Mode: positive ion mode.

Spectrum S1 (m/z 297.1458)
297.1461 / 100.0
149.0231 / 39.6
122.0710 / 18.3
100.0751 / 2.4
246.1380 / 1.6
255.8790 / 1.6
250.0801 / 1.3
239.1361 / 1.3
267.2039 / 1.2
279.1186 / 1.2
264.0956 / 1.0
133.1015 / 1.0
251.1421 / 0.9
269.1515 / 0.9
C17H22NaO3+; most likely C17H22O3 as [M+Na]+. No structure assigned. This ion alone may not settle the call. (p = 0.88). It comes off at 957 s.
Peak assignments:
297.1461: C17H22NaO3+ precursor
149.0231: C8H5O3+ (C9H17Na lost)

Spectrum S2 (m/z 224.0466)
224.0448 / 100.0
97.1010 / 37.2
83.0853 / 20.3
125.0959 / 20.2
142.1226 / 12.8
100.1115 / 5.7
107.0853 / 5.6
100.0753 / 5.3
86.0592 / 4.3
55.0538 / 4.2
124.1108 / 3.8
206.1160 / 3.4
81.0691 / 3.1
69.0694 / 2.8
By mass alone: 107.0853 C8H11+, 69.0694 C5H9+, 55.0538 C4H7+. Formula: undetermined. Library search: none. It comes off at 634 s.

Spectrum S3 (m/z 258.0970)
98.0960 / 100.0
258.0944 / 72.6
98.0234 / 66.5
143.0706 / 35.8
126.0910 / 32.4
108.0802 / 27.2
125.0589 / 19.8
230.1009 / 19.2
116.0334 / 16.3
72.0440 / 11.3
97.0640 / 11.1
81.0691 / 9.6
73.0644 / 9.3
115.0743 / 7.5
Neutral losses: CO to 230.1009. Ranked ion formulas (unconfirmed): C11H16NO6+ 0.78. The first would be C11H15NO6 as [M+H]+. Under C11H16NO6+: fragment formulas: 143.0706 C7H11O3+, 126.0910 C7H12NO+, 125.0589 C7H9O2+, 116.0334 C4H6NO3+, 115.0743 C6H11O2+, 108.0802 C7H10N+, 98.0960 C6H12N+, 98.0234 C4H4NO2+, 97.0640 C6H9O+, 81.0691 C6H9+, 73.0644 C4H9O+, 72.0440 C3H6NO+. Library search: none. It comes off at 252 s.

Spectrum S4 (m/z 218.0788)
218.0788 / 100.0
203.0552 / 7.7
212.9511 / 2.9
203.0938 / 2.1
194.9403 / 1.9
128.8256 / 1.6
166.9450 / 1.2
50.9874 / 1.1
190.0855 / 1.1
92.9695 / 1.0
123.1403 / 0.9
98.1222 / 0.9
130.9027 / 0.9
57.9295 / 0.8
The ion is C10H13NNaO3+. This ion alone may not settle the call. It comes off at 402 s.

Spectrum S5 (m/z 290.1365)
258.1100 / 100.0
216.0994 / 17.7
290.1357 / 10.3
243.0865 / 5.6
Ion formula probably C14H21NNaO4+. (p = 0.89). It comes off at 561 s.
Peak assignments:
290.1357: C14H21NNaO4+ precursor
258.1100: C13H17NNaO3+ (CH4O lost)
216.0994: C11H15NNaO2+ (C3H6O2 lost)

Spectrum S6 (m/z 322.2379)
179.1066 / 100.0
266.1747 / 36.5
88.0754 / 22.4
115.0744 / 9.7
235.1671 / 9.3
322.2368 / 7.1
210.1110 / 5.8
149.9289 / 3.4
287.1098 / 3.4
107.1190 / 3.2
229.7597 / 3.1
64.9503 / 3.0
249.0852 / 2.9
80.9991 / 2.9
C19H32NO3+; most likely C19H31NO3 as [M+H]+. No structure assigned. (p = 0.74). It comes off at 519 s.
Peak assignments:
322.2368: C19H32NO3+ precursor
266.1747: C15H24NO3+ (C4H8 lost)
179.1066: C11H15O2+ (C8H17NO lost)
115.0744: C6H11O2+
88.0754: C4H10NO+

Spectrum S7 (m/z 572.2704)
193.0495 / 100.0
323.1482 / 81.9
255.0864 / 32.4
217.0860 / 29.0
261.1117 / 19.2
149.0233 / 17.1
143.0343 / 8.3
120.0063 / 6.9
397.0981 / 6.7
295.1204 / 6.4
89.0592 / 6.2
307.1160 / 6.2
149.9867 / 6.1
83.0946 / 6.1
Ion formula probably C27H42NO12+. (p = 0.51). It comes off at 758 s.
Peak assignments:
323.1482: C17H23O6+
261.1117: C15H17O4+
255.0864: C12H15O6+
217.0860: C13H13O3+
193.0495: C10H9O4+
149.0233: C8H5O3+
143.0343: C6H7O4+
89.0592: C4H9O2+

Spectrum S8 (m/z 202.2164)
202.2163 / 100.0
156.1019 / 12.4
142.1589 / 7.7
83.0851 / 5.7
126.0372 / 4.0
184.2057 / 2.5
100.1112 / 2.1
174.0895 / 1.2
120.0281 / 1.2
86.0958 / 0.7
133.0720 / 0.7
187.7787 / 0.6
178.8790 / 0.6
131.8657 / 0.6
C12H28NO+; most likely C12H27NO as [M+H]+. No structure assigned. (p = 0.86). It comes off at 241 s.
Peak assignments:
202.2163: C12H28NO+ precursor
184.2057: C12H26N+ (H2O lost)
142.1589: C9H20N+ (C3H8O lost)
100.1112: C6H14N+ (C6H14O lost)
86.0958: C5H12N+ (C7H16O lost)
83.0851: C6H11+ (C6H17NO lost)

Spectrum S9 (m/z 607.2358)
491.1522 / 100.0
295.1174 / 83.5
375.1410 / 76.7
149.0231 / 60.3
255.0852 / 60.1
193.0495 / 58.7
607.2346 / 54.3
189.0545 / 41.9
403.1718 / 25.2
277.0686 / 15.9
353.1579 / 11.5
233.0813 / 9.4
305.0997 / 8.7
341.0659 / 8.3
C28H40NaO13+; most likely C28H40O13 as [M+Na]+. No structure assigned. (p = 0.73). It comes off at 871 s.
Peak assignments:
607.2346: C28H40NaO13+ precursor
491.1522: C22H28NaO11+ (C6H12O2 lost)
403.1718: C20H28NaO7+
375.1410: C18H24NaO7+
305.0997: C14H18NaO6+
295.1174: C15H19O6+
277.0686: C12H14NaO6+
255.0852: C12H15O6+
233.0813: C13H13O4+
193.0495: C10H9O4+
189.0545: C11H9O3+
149.0231: C8H5O3+

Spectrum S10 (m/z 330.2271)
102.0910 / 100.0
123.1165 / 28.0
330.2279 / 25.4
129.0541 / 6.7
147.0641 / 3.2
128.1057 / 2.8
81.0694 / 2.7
C17H32NO5+; most likely C17H31NO5 as [M+H]+. No structure assigned. (p = 0.89). It comes off at 276 s.
Chance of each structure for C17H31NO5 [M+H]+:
CCOC(=O)CCC(=O)OC1CC(C)(C)N(CCO)C(C)(C)C1 (in silico): 0.20
CCOC(=O)CCC(=O)OC(C)N1C(C)(C)CC(O)CC1(C)C: 0.03
none of these: 0.77
Peak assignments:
330.2279: C17H32NO5+ precursor
129.0541: C6H9O3+
123.1165: C9H15+
102.0910: C5H12NO+

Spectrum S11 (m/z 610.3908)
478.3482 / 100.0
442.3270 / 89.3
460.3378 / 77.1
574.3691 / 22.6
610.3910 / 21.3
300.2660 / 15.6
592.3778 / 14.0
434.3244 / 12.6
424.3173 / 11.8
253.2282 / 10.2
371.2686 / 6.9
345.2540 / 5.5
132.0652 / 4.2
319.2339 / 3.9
Tentatively HO-PEG13-OH, OCCOCCOCCOCCOCCOCCOCCOCCOCCOCCOCCOCCOCCO (C26H54O14, [M+NH4]+). What was isolated is the M+2 isotope of that ion. (p = 0.61). It comes off at 480 s.

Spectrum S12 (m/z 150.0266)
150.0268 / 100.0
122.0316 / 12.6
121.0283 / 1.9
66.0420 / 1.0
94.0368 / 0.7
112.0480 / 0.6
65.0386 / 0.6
Neutral losses: CO to 122.0316. Formula: undetermined. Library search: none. It comes off at 870 s.

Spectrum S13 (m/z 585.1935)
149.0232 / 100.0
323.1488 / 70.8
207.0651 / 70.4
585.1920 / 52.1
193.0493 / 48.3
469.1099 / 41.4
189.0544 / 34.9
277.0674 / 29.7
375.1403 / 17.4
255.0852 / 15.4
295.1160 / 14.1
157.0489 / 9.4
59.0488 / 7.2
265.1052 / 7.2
Ion formula probably C28H34NaO12+. (p = 0.65). It comes off at 841 s.
Peak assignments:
585.1920: C28H34NaO12+ precursor
469.1099: C22H22NaO10+ (C6H12O2 lost)
375.1403: C18H24NaO7+
323.1488: C17H23O6+
277.0674: C12H14NaO6+
265.1052: C12H18NaO5+
255.0852: C12H15O6+
207.0651: C11H11O4+
193.0493: C10H9O4+
189.0544: C11H9O3+
157.0489: C7H9O4+
149.0232: C8H5O3+
59.0488: C3H7O+

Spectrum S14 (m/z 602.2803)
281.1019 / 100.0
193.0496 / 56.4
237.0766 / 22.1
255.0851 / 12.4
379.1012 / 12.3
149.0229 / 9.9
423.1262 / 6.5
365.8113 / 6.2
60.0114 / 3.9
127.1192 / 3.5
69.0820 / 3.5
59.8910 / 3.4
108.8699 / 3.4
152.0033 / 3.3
Ion formula probably C28H44NO13+. (p = 0.81). It comes off at 716 s.
Chance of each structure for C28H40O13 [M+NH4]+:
C=CC(=O)OCC(COCC(COC(=O)CC)(COC(=O)CC)COC(=O)CC)(COC(=O)C=C)COC(=O)C=C: 0.12
none of these: 0.88
Peak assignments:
281.1019: C14H17O6+
255.0851: C12H15O6+
193.0496: C10H9O4+
149.0229: C8H5O3+

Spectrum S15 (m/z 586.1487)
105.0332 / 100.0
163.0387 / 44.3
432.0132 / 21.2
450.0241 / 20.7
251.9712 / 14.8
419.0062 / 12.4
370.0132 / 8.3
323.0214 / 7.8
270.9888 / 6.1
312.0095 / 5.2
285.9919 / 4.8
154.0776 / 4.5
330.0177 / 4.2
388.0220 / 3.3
Ranked ion formulas (unconfirmed): C21H29N3NaO15+ 0.10. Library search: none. It comes off at 796 s.

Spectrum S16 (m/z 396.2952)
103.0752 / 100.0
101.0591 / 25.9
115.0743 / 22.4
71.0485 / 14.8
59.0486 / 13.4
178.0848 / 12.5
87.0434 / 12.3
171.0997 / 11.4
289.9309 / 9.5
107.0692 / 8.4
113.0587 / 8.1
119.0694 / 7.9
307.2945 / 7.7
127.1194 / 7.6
Ion formula probably C19H42NO7+. This spectrum alone may not be enough to confirm it. (p = 0.67). It comes off at 702 s.
Peak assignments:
119.0694: C5H11O3+
115.0743: C6H11O2+
113.0587: C6H9O2+
107.0692: C4H11O3+
103.0752: C5H11O2+
101.0591: C5H9O2+
87.0434: C4H7O2+
71.0485: C4H7O+
59.0486: C3H7O+

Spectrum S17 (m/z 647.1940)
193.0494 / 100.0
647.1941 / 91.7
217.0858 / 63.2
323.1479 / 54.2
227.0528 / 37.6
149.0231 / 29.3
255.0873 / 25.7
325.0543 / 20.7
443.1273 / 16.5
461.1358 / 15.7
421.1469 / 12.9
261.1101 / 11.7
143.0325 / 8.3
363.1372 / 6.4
C29H36NaO15+; most likely C29H36O15 as [M+Na]+. No structure assigned. (p = 0.85). It comes off at 856 s.
Peak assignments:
647.1941: C29H36NaO15+ precursor
421.1469: C19H26NaO9+
363.1372: C26H19O2+
325.0543: C14H13O9+
323.1479: C17H23O6+
261.1101: C13H18NaO4+
227.0528: C8H12NaO6+
217.0858: C13H13O3+
193.0494: C10H9O4+
149.0231: C8H5O3+

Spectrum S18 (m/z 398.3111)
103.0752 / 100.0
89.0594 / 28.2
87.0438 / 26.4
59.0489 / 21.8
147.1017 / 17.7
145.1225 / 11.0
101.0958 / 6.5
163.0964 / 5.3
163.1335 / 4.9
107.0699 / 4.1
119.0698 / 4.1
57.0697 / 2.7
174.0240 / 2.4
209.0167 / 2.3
C19H44NO7+; most likely C19H40O7 as [M+NH4]+. No structure assigned. Likely class: Organooxygen compounds. (p = 0.76). It comes off at 1008 s.
Peak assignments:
163.1335: C8H19O3+
163.0964: C7H15O4+
147.1017: C7H15O3+
145.1225: C8H17O2+
119.0698: C5H11O3+
107.0699: C4H11O3+
103.0752: C5H11O2+
101.0958: C6H13O+
89.0594: C4H9O2+
87.0438: C4H7O2+
59.0489: C3H7O+

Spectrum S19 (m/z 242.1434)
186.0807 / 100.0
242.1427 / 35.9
Likely Terbutryn, CCNc1nc(NC(C)(C)C)nc(SC)n1 (C10H19N5S, [M+H]+). Likely class: Triazines. A better scan would help confirm this. (p = 0.88). It comes off at 665 s.
Chance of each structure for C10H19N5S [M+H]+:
Terbutryn, CCNc1nc(NC(C)(C)C)nc(SC)n1: 0.88
none of these: 0.12
Peak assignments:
242.1427: C10H20N5S+ precursor
186.0807: C6H12N5S+ (C4H8 lost)

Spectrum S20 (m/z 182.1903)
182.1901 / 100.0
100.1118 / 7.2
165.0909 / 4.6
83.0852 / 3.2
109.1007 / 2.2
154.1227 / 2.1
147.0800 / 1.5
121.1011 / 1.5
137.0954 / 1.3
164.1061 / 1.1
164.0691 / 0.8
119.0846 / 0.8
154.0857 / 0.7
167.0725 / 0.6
The ion is C12H24N+. It comes off at 431 s.

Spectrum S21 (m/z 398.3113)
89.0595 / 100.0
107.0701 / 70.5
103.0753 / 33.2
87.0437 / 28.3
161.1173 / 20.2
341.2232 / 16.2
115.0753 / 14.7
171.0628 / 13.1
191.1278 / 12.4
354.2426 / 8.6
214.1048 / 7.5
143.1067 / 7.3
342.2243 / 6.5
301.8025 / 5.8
By mass alone: 161.1173 C8H17O3+, 143.1067 C8H15O2+, 115.0753 C6H11O2+, 107.0701 C4H11O3+, 103.0753 C5H11O2+, 89.0595 C4H9O2+, 87.0437 C4H7O2+. Formula: undetermined. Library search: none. It comes off at 721 s.

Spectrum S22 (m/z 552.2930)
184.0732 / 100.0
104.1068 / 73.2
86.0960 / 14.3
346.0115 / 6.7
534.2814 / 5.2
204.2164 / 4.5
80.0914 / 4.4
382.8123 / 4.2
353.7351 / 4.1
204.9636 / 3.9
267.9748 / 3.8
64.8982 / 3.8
Ranked ion formulas (unconfirmed): C30H43NNaO7+ 0.68. The first would be C30H43NO7 as [M+Na]+. Under C30H43NNaO7+: fragment formulas: 534.2814 C30H41NNaO6+, 184.0732 C10H11NNaO+, 104.1068 C5H14NO+, 86.0960 C5H12N+. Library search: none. It comes off at 662 s.

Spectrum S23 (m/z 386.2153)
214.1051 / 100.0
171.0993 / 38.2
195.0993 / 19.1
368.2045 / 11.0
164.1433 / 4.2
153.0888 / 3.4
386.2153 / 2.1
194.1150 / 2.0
Neutral losses: H2O to 368.2045. Ranked ion formulas (unconfirmed): C17H33NNaO7+ 0.47. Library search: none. It comes off at 648 s.

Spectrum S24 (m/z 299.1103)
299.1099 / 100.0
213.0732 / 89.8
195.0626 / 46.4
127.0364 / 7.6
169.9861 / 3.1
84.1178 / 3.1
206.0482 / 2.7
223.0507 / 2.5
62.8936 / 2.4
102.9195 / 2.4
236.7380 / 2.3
Likely 3R-[3R-(3R-Hydroxybutyryloxy)-butyryloxy)buteric acid, CC(O)CC(=O)OC(C)CC(=O)OC(C)CC(=O)O (C12H20O7, [M+Na]+). (p = 0.71). It comes off at 433 s.
Chance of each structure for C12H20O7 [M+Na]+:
3R-[3R-(3R-Hydroxybutyryloxy)-butyryloxy)buteric acid, CC(O)CC(=O)OC(C)CC(=O)OC(C)CC(=O)O: 0.71
none of these: 0.29
Peak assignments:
299.1099: C12H20NaO7+ precursor
213.0732: C8H14NaO5+ (C4H6O2 lost)
195.0626: C8H12NaO4+ (C4H8O3 lost)
127.0364: C4H8NaO3+ (C8H12O4 lost)

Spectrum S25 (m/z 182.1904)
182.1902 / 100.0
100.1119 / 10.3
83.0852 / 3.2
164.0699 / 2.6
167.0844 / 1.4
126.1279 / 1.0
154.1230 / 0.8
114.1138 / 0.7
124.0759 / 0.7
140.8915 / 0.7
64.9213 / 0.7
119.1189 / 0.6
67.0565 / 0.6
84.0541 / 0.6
Ion formula probably C12H24N+. This spectrum alone may not be enough to confirm it. (p = 0.84). It comes off at 544 s.
Peak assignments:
182.1902: C12H24N+ precursor
126.1279: C8H16N+ (C4H8 lost)
100.1119: C6H14N+ (C6H10 lost)
83.0852: C6H11+ (C6H13N lost)

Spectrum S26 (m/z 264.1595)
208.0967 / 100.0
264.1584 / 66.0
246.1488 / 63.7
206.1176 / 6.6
C15H22NO3+; most likely C15H21NO3 as [M+H]+. No structure assigned. (p = 0.85). It comes off at 555 s.
Peak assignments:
264.1584: C15H22NO3+ precursor
246.1488: C15H20NO2+ (H2O lost)
208.0967: C11H14NO3+ (C4H8 lost)
206.1176: C12H16NO2+ (C3H6O lost)

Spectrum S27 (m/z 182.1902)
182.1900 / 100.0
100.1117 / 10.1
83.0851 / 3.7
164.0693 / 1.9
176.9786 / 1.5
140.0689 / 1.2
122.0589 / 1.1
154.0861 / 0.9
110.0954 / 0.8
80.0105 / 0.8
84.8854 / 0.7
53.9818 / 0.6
The ion is C12H24N+. A better scan would help confirm this. (p = 0.98). It comes off at 245 s.
Peak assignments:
182.1900: C12H24N+ precursor
110.0954: C7H12N+ (C5H12 lost)
100.1117: C6H14N+ (C6H10 lost)
83.0851: C6H11+ (C6H13N lost)

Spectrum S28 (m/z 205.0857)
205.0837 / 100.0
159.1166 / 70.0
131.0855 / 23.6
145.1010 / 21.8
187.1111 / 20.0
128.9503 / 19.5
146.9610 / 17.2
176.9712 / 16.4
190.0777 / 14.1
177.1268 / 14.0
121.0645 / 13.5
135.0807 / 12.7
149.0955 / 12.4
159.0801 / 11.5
Ion formula probably C12H13O3+. It comes off at 951 s.

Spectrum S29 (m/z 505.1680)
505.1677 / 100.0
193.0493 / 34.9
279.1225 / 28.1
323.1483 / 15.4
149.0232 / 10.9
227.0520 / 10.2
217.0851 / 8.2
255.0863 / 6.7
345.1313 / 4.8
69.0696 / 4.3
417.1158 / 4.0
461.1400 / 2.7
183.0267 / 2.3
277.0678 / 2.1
C23H30NaO11+; most likely C23H30O11 as [M+Na]+. No structure assigned. (p = 0.84). It comes off at 748 s.
Peak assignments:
505.1677: C23H30NaO11+ precursor
461.1400: C21H26NaO10+ (C2H4O lost)
417.1158: C19H22NaO9+ (C4H8O2 lost)
345.1313: C17H22NaO6+ (C6H8O5 lost)
323.1483: C17H23O6+ (C6H7NaO5 lost)
279.1225: C15H19O5+
277.0678: C12H14NaO6+
255.0863: C12H15O6+
227.0520: C8H12NaO6+
217.0851: C13H13O3+
193.0493: C10H9O4+
183.0267: C6H8NaO5+
149.0232: C8H5O3+
69.0696: C5H9+

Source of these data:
Source given for the study: environmental samples
MS platform: Q Exactive
Study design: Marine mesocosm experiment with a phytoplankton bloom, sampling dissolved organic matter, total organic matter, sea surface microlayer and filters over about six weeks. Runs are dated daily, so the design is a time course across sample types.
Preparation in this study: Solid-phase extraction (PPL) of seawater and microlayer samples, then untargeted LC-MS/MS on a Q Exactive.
Run details: extract: solid-phase extraction (PPL); setting: seaspray mesocosm; material: filter
Dataset: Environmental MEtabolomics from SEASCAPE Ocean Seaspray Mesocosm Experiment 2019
